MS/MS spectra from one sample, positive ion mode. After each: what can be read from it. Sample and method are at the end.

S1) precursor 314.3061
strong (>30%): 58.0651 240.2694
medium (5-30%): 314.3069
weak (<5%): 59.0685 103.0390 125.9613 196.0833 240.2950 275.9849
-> Fragments: 240.2694 C16H34N+, 58.0651 C3H8N+. Ion C19H40NO2+, likely [M+H]+ of C19H39NO2; structure open. It comes off at 9.4 min.

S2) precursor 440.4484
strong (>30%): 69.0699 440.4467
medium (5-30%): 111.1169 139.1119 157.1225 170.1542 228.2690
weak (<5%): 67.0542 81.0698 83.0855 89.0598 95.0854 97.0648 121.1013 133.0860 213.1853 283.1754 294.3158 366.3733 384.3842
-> Ion formula probably C28H58NO2+. It comes off at 10.2 min.

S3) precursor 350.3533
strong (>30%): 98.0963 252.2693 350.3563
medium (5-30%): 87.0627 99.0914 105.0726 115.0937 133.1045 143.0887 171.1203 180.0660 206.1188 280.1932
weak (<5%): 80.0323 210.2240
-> Small ions: 99.0914 C5H11N2+, 98.0963 C6H12N+. It comes off at 9.9 min.

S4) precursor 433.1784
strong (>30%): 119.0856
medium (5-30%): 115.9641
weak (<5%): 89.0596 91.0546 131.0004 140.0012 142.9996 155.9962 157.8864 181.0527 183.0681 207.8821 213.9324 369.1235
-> Ion formula probably C24H30ClO5+. It comes off at 10.1 min.
Candidates for C24H29ClO5 [M+H]+, with the chance of each: 0.35 CCc1ccc(Cc2cc(C3OC(CO)C(O)C(O)C3O)c3c(c2Cl)CCC3)cc1; 0.65 not listed

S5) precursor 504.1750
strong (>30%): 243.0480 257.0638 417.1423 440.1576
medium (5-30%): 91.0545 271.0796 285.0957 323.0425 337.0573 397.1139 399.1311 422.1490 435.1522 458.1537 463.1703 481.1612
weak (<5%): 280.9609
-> Losses from the precursor: CH2O2 + H2O to 440.1576. Small ions: 91.0545 C7H7+. Candidate ion formulas, none certain: C20H31N3O10P+ (score 0.27, explains 85%); C25H27N3NaO7+ (score 0.22, explains 85%). It comes off at 9.8 min.

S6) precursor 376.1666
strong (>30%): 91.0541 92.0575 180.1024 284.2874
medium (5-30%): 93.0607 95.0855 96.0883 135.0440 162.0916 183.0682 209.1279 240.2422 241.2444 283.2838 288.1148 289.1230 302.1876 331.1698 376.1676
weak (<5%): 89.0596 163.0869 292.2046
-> Assigned ions: 180.1024 C10H14NO2+, 91.0541 C7H7+. Ion formula probably C22H22N3O3+. It comes off at 9.4 min.

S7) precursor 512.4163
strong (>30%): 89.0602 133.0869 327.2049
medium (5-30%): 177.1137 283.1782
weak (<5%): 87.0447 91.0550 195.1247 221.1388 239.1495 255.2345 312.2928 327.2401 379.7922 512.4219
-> Tentatively Dodecylheptaglycol, CCCCCCCCCCCCOCCOCCOCCOCCOCCOCCOCCO or a related isomer (C26H54O8, [M+NH4]+). Likely class: Organooxygen compounds. A better scan would help confirm this. It comes off at 9.6 min.
Candidates for C26H54O8 [M+NH4]+, with the chance of each: 0.51 Dodecylheptaglycol, CCCCCCCCCCCCOCCOCCOCCOCCOCCOCCOCCO; 0.49 not listed

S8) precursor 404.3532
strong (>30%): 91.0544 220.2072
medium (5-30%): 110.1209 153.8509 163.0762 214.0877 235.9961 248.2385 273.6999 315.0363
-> Peaks explained: 163.0762 C10H11O2+, 91.0544 C7H7+. Ion formula probably C26H46NO2+. It comes off at 9.5 min.

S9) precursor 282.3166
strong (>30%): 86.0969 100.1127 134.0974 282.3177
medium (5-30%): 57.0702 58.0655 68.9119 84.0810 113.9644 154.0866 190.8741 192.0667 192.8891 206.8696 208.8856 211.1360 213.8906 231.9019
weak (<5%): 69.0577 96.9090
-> Small ions: 86.0969 C5H12N+, 84.0810 C5H10N+, 58.0655 C3H8N+, 57.0702 C4H9+. It comes off at 9.5 min.

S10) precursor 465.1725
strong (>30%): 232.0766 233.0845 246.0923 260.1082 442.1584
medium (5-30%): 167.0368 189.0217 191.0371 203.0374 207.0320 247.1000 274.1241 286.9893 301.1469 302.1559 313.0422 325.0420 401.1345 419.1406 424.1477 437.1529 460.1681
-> Reads as metal adduct ion. It comes off at 10.0 min.

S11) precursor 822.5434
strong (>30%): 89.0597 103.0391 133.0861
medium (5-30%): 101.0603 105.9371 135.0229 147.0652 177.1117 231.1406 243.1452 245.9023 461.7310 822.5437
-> Small ions: 147.0652 C6H11O4+, 133.0861 C6H13O3+, 103.0391 C4H7O3+, 101.0603 C5H9O2+, 89.0597 C4H9O2+. It comes off at 9.4 min.

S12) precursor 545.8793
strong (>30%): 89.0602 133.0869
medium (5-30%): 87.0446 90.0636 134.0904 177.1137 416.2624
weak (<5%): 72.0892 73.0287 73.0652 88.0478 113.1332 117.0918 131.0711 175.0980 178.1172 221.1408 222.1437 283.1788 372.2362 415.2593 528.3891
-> Small ions: 89.0602 C4H9O2+, 87.0446 C4H7O2+. It comes off at 9.3 min.

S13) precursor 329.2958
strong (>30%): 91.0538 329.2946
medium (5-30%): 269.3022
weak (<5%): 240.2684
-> Main product ions: 240.2684 C16H34N+, 91.0538 C7H7+. Ion C22H37N2+, likely [M+H]+ of C22H36N2; structure open. Likely class: Benzene and substituted derivatives. It comes off at 9.5 min.
Candidates for C22H36N2 [M+H]+, with the chance of each: 0.15 1-benzyl-2,3-dihexyl-2H-imidazole, CCCCCCC1N(CCCCCC)C=CN1Cc1ccccc1; 0.05 1-benzyl-3-heptyl-2-pentyl-2H-imidazole, CCCCCCCN1C=CN(Cc2ccccc2)C1CCCCC; 0.05 1-benzyl-2-butyl-3-octyl-2H-imidazole, CCCCCCCCN1C=CN(Cc2ccccc2)C1CCCC; 0.05 1-benzyl-3-decyl-2-ethyl-2H-imidazole, CCCCCCCCCCN1C=CN(Cc2ccccc2)C1CC; 0.04 1-benzyl-3-nonyl-2-propyl-2H-imidazole, CCCCCCCCCN1C=CN(Cc2ccccc2)C1CCC; 0.66 not listed

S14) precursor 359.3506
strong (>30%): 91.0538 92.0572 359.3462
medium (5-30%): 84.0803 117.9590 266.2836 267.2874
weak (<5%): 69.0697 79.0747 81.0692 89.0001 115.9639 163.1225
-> Ion formula probably C25H44N+. What was isolated is the M+1 isotope of that ion. It comes off at 9.9 min.

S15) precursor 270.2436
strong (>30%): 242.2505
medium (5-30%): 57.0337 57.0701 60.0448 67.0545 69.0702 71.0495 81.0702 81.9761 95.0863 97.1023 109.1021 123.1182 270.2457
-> Assigned ions: 81.0702 C6H9+, 60.0448 C2H6NO+, 57.0337 C3H5O+. Ion C16H32NO2+, likely [M+H]+ of C16H31NO2; structure open. It comes off at 9.6 min.

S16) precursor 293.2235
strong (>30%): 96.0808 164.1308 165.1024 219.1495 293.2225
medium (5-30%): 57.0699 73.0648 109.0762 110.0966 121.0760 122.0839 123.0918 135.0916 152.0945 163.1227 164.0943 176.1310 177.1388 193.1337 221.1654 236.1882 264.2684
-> Small ions: 165.1024 C9H13N2O+, 123.0918 C7H11N2+, 121.0760 C7H9N2+, 96.0808 C6H10N+, 57.0699 C4H9+. Candidate ion formulas, none certain: C17H29N2O2+ (score 0.49, explains 95%). It comes off at 9.4 min.

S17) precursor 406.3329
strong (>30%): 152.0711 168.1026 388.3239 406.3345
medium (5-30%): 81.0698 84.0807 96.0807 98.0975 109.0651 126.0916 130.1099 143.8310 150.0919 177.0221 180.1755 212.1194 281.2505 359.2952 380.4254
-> Small ions: 152.0711 C8H10NO2+, 126.0916 C7H12NO+, 109.0651 C7H9O+, 84.0807 C5H10N+, 81.0698 C6H9+. It comes off at 10.0 min.

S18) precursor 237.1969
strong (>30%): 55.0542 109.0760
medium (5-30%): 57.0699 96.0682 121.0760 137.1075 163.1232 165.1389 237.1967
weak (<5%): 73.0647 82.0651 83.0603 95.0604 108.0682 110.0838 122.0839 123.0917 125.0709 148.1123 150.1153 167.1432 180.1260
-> Ion formula probably C14H25N2O+. It comes off at 9.5 min.

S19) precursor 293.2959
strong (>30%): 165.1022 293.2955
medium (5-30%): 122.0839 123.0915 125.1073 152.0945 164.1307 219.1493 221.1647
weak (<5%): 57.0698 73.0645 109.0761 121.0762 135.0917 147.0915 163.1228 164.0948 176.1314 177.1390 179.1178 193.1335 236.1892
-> Small ions: 125.1073 C7H13N2+, 123.0915 C7H11N2+, 109.0761 C6H9N2+, 73.0645 C4H9O+, 57.0698 C4H9+. It comes off at 9.3 min.

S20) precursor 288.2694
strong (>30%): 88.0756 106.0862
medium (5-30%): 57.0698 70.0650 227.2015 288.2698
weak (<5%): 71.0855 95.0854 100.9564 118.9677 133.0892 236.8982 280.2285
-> Ion formula probably C20H34N+. This ion alone may not settle the call. Some main peaks are unassigned, so the spectrum may be mixed. It comes off at 9.4 min.

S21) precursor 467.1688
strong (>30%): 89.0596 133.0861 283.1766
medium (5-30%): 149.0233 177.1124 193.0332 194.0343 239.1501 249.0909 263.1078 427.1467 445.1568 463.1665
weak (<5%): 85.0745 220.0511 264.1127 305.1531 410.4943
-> Small ions: 133.0861 C6H13O3+, 89.0596 C4H9O2+. It comes off at 9.8 min.

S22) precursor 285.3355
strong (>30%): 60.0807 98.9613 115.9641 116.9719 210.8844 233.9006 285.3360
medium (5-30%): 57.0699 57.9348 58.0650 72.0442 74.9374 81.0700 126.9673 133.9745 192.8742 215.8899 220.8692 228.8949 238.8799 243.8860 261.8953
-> Ion formula probably C19H42N+. What was isolated is the M+1 isotope of that ion. It comes off at 9.8 min.

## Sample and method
Organism or sample type: Escherichia coli
Mass spectrometer: Orbitrap ID-X
Method: Orbitrap ID-X LC-MS/MS
Extract: butanol
Genotype: empty vector control
Study: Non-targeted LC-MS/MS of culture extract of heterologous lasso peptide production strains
